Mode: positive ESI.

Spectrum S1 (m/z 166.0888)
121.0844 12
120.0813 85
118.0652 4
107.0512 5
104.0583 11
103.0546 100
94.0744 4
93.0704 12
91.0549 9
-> Tentatively Phenylalanine, NC(Cc1ccccc1)C(=O)O (C9H11NO2, [M+H]+). RT = 4.5 min.
Annotated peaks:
  m/z 120.0813 C8H10N+ (CH2O2 lost)
  m/z 118.0652 C8H8N+ (CH4O2 lost)
  m/z 103.0546 C8H7+ (CH5NO2 lost)
  m/z 93.0704 C7H9+ (C2H3NO2 lost)
  m/z 91.0549 C7H7+ (C2H5NO2 lost)
Candidates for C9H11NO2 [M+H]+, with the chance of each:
  Phenylalanine, NC(Cc1ccccc1)C(=O)O: 0.51
  none of these: 0.49

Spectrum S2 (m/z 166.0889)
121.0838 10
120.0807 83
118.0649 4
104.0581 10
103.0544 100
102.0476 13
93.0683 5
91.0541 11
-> Tentatively Phenylalanine, NC(Cc1ccccc1)C(=O)O or a related isomer (C9H11NO2, [M+H]+). RT = 4.9 min.
Annotated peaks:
  m/z 120.0807 C8H10N+ (CH2O2 lost)
  m/z 118.0649 C8H8N+ (CH4O2 lost)
  m/z 103.0544 C8H7+ (CH5NO2 lost)
  m/z 91.0541 C7H7+ (C2H5NO2 lost)
Candidates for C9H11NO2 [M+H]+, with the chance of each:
  Phenylalanine, NC(Cc1ccccc1)C(=O)O: 0.18
  none of these: 0.82

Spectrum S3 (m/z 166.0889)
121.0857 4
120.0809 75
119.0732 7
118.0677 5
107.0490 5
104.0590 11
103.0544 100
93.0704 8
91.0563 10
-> Ion formula probably C9H12NO2+. A better scan would help confirm this. RT = 5.3 min.
Annotated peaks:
  m/z 120.0809 C8H10N+ (CH2O2 lost)
  m/z 107.0490 C7H7O+ (C2H5NO lost)
  m/z 103.0544 C8H7+ (CH5NO2 lost)
  m/z 93.0704 C7H9+ (C2H3NO2 lost)
Candidates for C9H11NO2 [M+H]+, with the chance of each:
  Phenylalanine, NC(Cc1ccccc1)C(=O)O: 0.43
  none of these: 0.57

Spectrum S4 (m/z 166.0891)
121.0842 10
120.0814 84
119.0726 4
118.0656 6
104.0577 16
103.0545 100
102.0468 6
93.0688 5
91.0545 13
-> Tentatively Phenylalanine, NC(Cc1ccccc1)C(=O)O or a related isomer (C9H11NO2, [M+H]+). RT = 5.8 min.
Annotated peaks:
  m/z 120.0814 C8H10N+ (CH2O2 lost)
  m/z 118.0656 C8H8N+ (CH4O2 lost)
  m/z 103.0545 C8H7+ (CH5NO2 lost)
  m/z 93.0688 C7H9+ (C2H3NO2 lost)
  m/z 91.0545 C7H7+ (C2H5NO2 lost)
Candidates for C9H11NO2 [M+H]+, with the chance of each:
  Phenylalanine, NC(Cc1ccccc1)C(=O)O: 0.18
  none of these: 0.82

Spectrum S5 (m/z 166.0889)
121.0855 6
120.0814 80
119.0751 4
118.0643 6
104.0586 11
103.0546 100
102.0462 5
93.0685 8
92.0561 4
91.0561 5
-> Tentatively Phenylalanine, NC(Cc1ccccc1)C(=O)O or a related isomer (C9H11NO2, [M+H]+). RT = 7.0 min.
Annotated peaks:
  m/z 120.0814 C8H10N+ (CH2O2 lost)
  m/z 118.0643 C8H8N+ (CH4O2 lost)
  m/z 103.0546 C8H7+ (CH5NO2 lost)
  m/z 93.0685 C7H9+ (C2H3NO2 lost)
Candidates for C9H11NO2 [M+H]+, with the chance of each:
  Phenylalanine, NC(Cc1ccccc1)C(=O)O: 0.18
  none of these: 0.82

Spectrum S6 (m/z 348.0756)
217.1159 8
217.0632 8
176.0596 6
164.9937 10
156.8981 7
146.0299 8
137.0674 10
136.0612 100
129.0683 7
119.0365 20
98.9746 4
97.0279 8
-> Tentatively 3'-AMP, Nc1ncnc2c1ncn2C1OC(CO)C(OP(=O)(O)O)C1O or a related isomer (C10H14N5O7P, [M+H]+). RT = 7.8 min.
Annotated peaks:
  m/z 97.0279 C5H5O2+
Candidates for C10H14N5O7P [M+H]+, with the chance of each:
  2'-Adenylic acid, Nc1ncnc2c1ncn2C1OC(CO)C(O)C1OP(=O)(O)O: 0.30
  3'-AMP, Nc1ncnc2c1ncn2C1OC(CO)C(OP(=O)(O)O)C1O: 0.11
  Nc1ncnc2c1ncn2C1OC(CO)C2OP(O)(O)(O)OC21: 0.04
  none of these: 0.55

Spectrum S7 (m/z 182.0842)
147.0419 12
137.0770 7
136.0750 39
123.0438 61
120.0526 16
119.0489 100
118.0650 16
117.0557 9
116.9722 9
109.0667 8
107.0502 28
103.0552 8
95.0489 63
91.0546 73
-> Likely Tyrosine, NC(Cc1ccc(O)cc1)C(=O)O (C9H11NO3, [M+H]+). Likely class: Carboxylic acids and derivatives. RT = 8.6 min.
Annotated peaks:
  m/z 136.0750 C8H10NO+ tyrosine immonium
  m/z 123.0438 C7H7O2+ (C2H5NO lost)
  m/z 119.0489 C8H7O+ (CH5NO2 lost)
  m/z 118.0650 C8H8N+ (CH2O2 + H2O lost)
  m/z 117.0557 C5H9O3+ (C4H3N lost)
  m/z 107.0502 C7H7O+ hydroxybenzyl
  m/z 103.0552 C8H7+ (CH5NO3 lost)
  m/z 95.0489 C6H7O+ (C3H5NO2 lost)
  m/z 91.0546 C7H7+ benzyl/tropylium
Candidates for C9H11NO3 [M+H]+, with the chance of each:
  Tyrosine, NC(Cc1ccc(O)cc1)C(=O)O: 0.87
  none of these: 0.13

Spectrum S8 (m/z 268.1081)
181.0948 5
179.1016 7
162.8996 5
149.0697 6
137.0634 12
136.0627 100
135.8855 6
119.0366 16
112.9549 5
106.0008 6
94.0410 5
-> Likely Adenosine, Nc1ncnc2c1ncn2C1OC(CO)C(O)C1O (C10H13N5O4, [M+H]+). RT = 11.0 min.
Annotated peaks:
  m/z 136.0627 C5H6N5+ protonated adenine
  m/z 94.0410 C4H4N3+
Candidates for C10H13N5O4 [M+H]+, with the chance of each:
  Adenosine, Nc1ncnc2c1ncn2C1OC(CO)C(O)C1O: 0.73
  none of these: 0.27

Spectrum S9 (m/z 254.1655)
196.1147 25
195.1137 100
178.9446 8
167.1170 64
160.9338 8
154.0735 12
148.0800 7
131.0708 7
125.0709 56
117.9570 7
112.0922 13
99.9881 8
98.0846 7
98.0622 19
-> Tentatively Verpacamide A, NC(N)=NCCCC1NC(=O)C2CCCN2C1=O or a related isomer (C11H19N5O2, [M+H]+). Likely class: Carboxylic acids and derivatives. A better scan would help confirm this. RT = 12.9 min.
Annotated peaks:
  m/z 195.1137 C10H15N2O2+ (CH5N3 lost)
  m/z 167.1170 C9H15N2O+ (C2H5N3O lost)
  m/z 154.0735 C5H8N5O+
  m/z 125.0709 C6H9N2O+
Candidates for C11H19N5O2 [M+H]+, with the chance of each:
  Verpacamide A, NC(N)=NCCCC1NC(=O)C2CCCN2C1=O: 0.62
  none of these: 0.38

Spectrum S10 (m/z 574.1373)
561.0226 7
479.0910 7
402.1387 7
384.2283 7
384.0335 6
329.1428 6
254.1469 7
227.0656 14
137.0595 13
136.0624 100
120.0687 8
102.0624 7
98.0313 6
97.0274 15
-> Ion formula probably C19H25N7O12P+. A better scan would help confirm this. RT = 13.5 min.
Annotated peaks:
  m/z 479.0910 C14H20N6O11P+ (C5H5NO lost)
Candidates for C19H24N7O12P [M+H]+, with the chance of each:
  Nc1ncnc2c1ncn2C1OC(CO)C(OP(=O)(O)OCC2OC(n3ccc(=O)[nH]c3=O)C(O)C2O)C1O: 0.10
  Uridylyladenosine, Nc1ncnc2c1ncn2C1OC(COP(=O)(O)OC2C(CO)OC(n3ccc(=O)[nH]c3=O)C2O)C(O)C1O: 0.04
  none of these: 0.86

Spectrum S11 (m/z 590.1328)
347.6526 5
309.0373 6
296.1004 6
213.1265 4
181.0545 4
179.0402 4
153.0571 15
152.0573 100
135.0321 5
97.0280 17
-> Tentatively Nc1nc2c(ncn2C2OC(COP(=O)(O)OCC3OC(n4ccc(=O)[nH]c4=O)C(O)C3O)C(O)C2O)c(=O)[nH]1 or a related isomer (C19H24N7O13P, [M+H]+). Likely class: Purine nucleotides. RT = 13.5 min.
Annotated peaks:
  m/z 97.0280 C5H5O2+
Candidates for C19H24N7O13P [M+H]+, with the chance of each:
  Nc1nc2c(ncn2C2OC(CO)C(OP(=O)(O)OCC3OC(n4ccc(=O)[nH]c4=O)C(O)C3O)C2O)c(=O)[nH]1: 0.10
  N=c1nc(O)c2ncn(C3OC(COP(=O)(O)OC4C(O)C(CO)OC4n4ccc(O)nc4=O)C(O)C3O)c2[nH]1: 0.06
  Nc1nc2c(ncn2C2OC(COP(=O)(O)OC3C(CO)OC(n4ccc(=O)[nH]c4=O)C3O)C(O)C2O)c(=O)[nH]1: 0.05
  Nc1nc2c(ncn2C2OC(COP(=O)(O)OCC3OC(n4ccc(=O)[nH]c4=O)C(O)C3O)C(O)C2O)c(=O)[nH]1: 0.04
  none of these: 0.75

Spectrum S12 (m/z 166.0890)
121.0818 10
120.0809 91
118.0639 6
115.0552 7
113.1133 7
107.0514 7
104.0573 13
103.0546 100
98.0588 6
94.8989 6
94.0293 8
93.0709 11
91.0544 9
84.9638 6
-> Likely Phenylalanine, NC(Cc1ccccc1)C(=O)O or a close isomer (C9H11NO2, [M+H]+). Likely class: Carboxylic acids and derivatives. RT = 13.9 min.
Annotated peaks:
  m/z 120.0809 C8H10N+ (CH2O2 lost)
  m/z 118.0639 C8H8N+ (CH4O2 lost)
  m/z 103.0546 C8H7+ (CH5NO2 lost)
  m/z 98.0588 C5H8NO+ (C4H4O lost)
  m/z 94.0293 C5H4NO+ (C4H8O lost)
  m/z 93.0709 C7H9+ (C2H3NO2 lost)
  m/z 91.0544 C7H7+ (C2H5NO2 lost)
Candidates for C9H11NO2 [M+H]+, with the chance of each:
  Phenylalanine, NC(Cc1ccccc1)C(=O)O: 0.45
  none of these: 0.55

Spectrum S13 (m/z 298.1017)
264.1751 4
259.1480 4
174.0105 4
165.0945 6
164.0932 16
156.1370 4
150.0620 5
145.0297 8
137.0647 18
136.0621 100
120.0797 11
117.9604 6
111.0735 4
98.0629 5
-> Ion formula probably C11H16N5O3S+. A better scan would help confirm this. RT = 14.7 min.
Annotated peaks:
  m/z 164.0932 C7H10N5+
  m/z 136.0621 C5H6N5+
  m/z 120.0797 C8H10N+
  m/z 117.9604 C2NO3S+
Candidates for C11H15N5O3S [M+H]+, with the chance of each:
  5'-methylthioadenosine, CSCC1OC(n2cnc3c(N)ncnc32)C(O)C1O: 0.07
  CSC1C(O)C(CO)OC1n1cnc2c(N)ncnc21: 0.03
  none of these: 0.90

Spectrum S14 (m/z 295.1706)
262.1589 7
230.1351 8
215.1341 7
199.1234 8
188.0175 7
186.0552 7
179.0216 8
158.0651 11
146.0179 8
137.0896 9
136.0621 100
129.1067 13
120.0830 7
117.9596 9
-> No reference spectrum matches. Formula: undetermined. RT = 14.8 min

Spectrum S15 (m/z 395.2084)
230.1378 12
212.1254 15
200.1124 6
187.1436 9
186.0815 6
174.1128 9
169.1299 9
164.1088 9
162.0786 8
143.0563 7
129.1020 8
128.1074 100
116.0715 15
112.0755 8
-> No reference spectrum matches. Formula: undetermined. Fragments with one fitting formula: 116.0715 C5H10NO2+. RT = 15.4 min

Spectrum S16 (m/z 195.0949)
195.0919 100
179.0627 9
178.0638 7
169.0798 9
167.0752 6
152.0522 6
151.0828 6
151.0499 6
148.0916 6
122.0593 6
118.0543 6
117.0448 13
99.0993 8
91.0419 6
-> Ion formula probably C13H11N2+. A better scan would help confirm this. RT = 16.0 min

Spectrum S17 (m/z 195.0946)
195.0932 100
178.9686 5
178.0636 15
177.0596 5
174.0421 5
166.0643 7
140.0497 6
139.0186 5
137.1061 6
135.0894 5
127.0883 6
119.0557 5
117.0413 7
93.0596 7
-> Ion formula probably C13H11N2+. A better scan would help confirm this. RT = 16.7 min

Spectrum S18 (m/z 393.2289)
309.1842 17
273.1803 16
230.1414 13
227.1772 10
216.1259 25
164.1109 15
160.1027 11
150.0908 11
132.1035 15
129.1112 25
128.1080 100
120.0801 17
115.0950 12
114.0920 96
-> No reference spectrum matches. Formula: undetermined. Fragments with one fitting formula: 132.1035 C6H14NO2+. RT = 17.6 min

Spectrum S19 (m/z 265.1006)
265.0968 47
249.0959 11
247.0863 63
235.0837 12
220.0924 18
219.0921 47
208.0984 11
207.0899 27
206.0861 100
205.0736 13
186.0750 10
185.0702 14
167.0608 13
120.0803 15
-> Likely Perlolyrine, OCc1ccc(-c2nccc3c2[nH]c2ccccc23)o1 (C16H12N2O2, [M+H]+). RT = 18.2 min.
Annotated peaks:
  m/z 265.0968 precursor
  m/z 247.0863 C16H11N2O+ (H2O lost)
  m/z 219.0921 C15H11N2+ (CH2O2 lost)
  m/z 185.0702 C11H9N2O+ (C5H4O lost)
  m/z 167.0608 C11H7N2+ (C5H6O2 lost)
Candidates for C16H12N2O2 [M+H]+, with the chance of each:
  Perlolyrine, OCc1ccc(-c2nccc3c2[nH]c2ccccc23)o1: 0.71
  none of these: 0.29

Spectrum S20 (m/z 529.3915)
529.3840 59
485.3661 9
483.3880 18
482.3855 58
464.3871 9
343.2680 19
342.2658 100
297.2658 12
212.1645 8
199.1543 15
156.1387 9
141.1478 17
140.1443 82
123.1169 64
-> Ion formula probably C28H53N2O7+. RT = 23.0 min.
Annotated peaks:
  m/z 529.3840 precursor
  m/z 342.2658 C19H36NO4+
  m/z 212.1645 C12H22NO2+
  m/z 156.1387 C9H18NO+
  m/z 140.1443 C9H18N+
  m/z 123.1169 C9H15+

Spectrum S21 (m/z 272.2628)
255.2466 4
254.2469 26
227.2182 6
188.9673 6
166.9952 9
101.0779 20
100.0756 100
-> Likely formula C16H33NO2 ([M+H]+, ion C16H34NO2+). A better scan would help confirm this. RT = 24.1 min.
Annotated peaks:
  m/z 254.2469 C16H32NO+ (H2O lost)
  m/z 100.0756 C5H10NO+
Candidates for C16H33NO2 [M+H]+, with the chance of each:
  4-dodecyl-4-oxidomorpholin-4-ium, CCCCCCCCCCCC[N+]1([O-])CCOCC1: 0.17
  none of these: 0.83

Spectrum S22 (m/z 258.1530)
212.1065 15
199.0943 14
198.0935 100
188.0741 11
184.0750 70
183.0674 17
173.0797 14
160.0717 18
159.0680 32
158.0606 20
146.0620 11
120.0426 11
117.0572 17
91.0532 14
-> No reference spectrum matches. Candidate ion formulas, none certain: C16H20NO2+ (71% of fragment height). If right, neutral C16H19NO2, [M+H]+. If C16H20NO2+: assigned ions: 212.1065 C14H14NO+, 198.0935 C13H12NO+, 184.0750 C12H10NO+, 158.0606 C10H8NO+, 91.0532 C7H7+. RT = 25.3 min

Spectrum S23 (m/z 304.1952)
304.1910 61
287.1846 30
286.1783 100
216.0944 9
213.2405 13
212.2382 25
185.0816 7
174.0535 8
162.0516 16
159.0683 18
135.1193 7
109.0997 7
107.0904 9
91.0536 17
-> Ion formula C18H26NO3+; adduct and structure open. Likely class: Quinolines and derivatives. A better scan would help confirm this. RT = 26.3 min.
Annotated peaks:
  m/z 304.1910 precursor
  m/z 286.1783 C18H24NO2+ (H2O lost)
  m/z 174.0535 C10H8NO2+
  m/z 109.0997 C8H13+
  m/z 91.0536 C7H7+

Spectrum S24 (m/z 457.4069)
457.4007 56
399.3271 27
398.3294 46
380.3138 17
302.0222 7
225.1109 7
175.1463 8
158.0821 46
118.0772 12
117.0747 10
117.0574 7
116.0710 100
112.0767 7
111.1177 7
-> Ion formula probably C26H53N2O4+. A better scan would help confirm this. RT = 26.7 min.
Annotated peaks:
  m/z 457.4007 precursor
  m/z 398.3294 C23H44NO4+ (C3H9N lost)
  m/z 380.3138 C23H42NO3+ (C3H11NO lost)
  m/z 225.1109 C12H17O4+
  m/z 158.0821 C7H12NO3+
  m/z 116.0710 C5H10NO2+
  m/z 112.0767 C6H10NO+
  m/z 111.1177 C8H15+

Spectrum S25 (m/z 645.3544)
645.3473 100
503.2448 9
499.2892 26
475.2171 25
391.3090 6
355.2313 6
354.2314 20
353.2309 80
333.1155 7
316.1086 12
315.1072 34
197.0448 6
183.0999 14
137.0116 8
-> Likely formula C30H54O13 ([M+Na]+, ion C30H54NaO13+). RT = 30.4 min.
Annotated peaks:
  m/z 645.3473 precursor
  m/z 499.2892 C24H44NaO9+
  m/z 391.3090 C21H43O6+
  m/z 355.2313 C16H35O8+
  m/z 197.0448 C9H9O5+
Candidates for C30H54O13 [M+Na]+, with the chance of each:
  CCCCCCCC(CC(=O)O)OC(=O)CC(CCCCC)OC1OC(C)C(O)C(O)C1OC1OC(C)C(O)C(O)C1O: 0.39
  CCCCCCCC(CC(=O)OC(CCCCC)CC(=O)O)OC1OC(C)C(O)C(O)C1OC1OC(C)C(O)C(O)C1O: 0.05
  none of these: 0.56

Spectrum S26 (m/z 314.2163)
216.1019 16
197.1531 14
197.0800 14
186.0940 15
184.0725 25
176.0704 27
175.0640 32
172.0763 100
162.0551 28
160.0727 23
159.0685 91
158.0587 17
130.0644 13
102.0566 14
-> Likely formula C20H27NO2 ([M+H]+, ion C20H28NO2+). Likely class: Quinolines and derivatives. RT = 31.4 min.
Annotated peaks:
  m/z 216.1019 C13H14NO2+ (C7H14 lost)
  m/z 197.1531 C12H21O2+
  m/z 176.0704 C10H10NO2+
  m/z 172.0763 C11H10NO+
  m/z 162.0551 C9H8NO2+
  m/z 158.0587 C10H8NO+
  m/z 130.0644 C9H8N+
  m/z 102.0566 C4H8NO2+
Candidates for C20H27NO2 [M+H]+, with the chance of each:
  2-((Z)-undec-4'-enyl)-4-hydroxyquinoline N-oxide, CCCCCCC=CCCCc1cc(O)c2ccccc2[n+]1[O-]: 0.30
  none of these: 0.70

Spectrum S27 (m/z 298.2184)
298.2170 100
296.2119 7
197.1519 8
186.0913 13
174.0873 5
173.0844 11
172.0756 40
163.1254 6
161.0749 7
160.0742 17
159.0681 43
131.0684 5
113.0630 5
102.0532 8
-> Likely formula C20H27NO ([M+H]+, ion C20H28NO+). Likely class: Quinolines and derivatives. RT = 32.0 min.
Annotated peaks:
  m/z 186.0913 C12H12NO+
  m/z 172.0756 C11H10NO+
Candidates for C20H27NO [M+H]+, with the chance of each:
  2-undec-3-enyl-1H-quinolin-4-one, CCCCCCCC=CCCc1cc(=O)c2ccccc2[nH]1: 0.16
  3-ethyl-2-non-2-enyl-1H-quinolin-4-one, CCCCCCC=CCc1[nH]c2ccccc2c(=O)c1CC: 0.06
  2-[(Z)-undec-4-enyl]-1H-quinolin-4-one, CCCCCCC=CCCCc1cc(=O)c2ccccc2[nH]1: 0.05
  none of these: 0.73

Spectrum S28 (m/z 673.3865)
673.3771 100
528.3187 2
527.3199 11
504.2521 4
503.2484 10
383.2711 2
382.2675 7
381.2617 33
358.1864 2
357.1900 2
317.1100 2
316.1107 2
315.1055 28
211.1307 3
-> Tentatively Rha-Rha-C10-C10, CCCCCCCC(CC(=O)O)OC(=O)CC(CCCCCCC)OC1OC(C)C(O)C(O)C1OC1OC(C)C(O)C(O)C1O or a related isomer (C32H58O13, [M+Na]+). Likely class: Fatty Acyls. RT = 34.1 min.
Annotated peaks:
  m/z 673.3771 precursor
  m/z 527.3199 C26H48NaO9+
  m/z 211.1307 C10H20NaO3+
Candidates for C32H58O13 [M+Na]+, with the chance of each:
  Rha-Rha-C10-C10, CCCCCCCC(CC(=O)O)OC(=O)CC(CCCCCCC)OC1OC(C)C(O)C(O)C1OC1OC(C)C(O)C(O)C1O: 0.65
  CCCCCCCC(CC(=O)O)OC(=O)CC(CCCCCCC)OC1OC(C)C(O)C(OC2OC(C)C(O)C(O)C2O)C1O: 0.06
  CCCCCCCC(CC(=O)O)OC(=O)CC(CCCCCCC)OC1(OC2OC(C)C(O)C(O)C2O)COC(C)C(O)C1O: 0.05
  CCCCCC(C)C(CC(=O)O)OC(=O)CC(OC1OC(C)C(O)C(O)C1OC1OC(C)C(O)C(O)C1O)C(C)CCCCC: 0.04
  none of these: 0.20

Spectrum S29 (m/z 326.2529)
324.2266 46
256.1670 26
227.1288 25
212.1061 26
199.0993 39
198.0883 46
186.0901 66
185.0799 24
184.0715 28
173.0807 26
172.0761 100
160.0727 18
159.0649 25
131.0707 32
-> Ion formula C22H32NO+; adduct and structure open. A better scan would help confirm this. RT = 34.8 min

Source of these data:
Organism or sample type: Pseudomonas aeruginosa
MS platform: maXis
Preparation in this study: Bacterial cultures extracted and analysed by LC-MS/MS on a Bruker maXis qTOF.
Strain: PAO1 phzF2 transposon mutant
Genotype: phzF2 transposon insertion mutant
Data set: Paeruginosa PAO1 - PhzF2 metabolomics
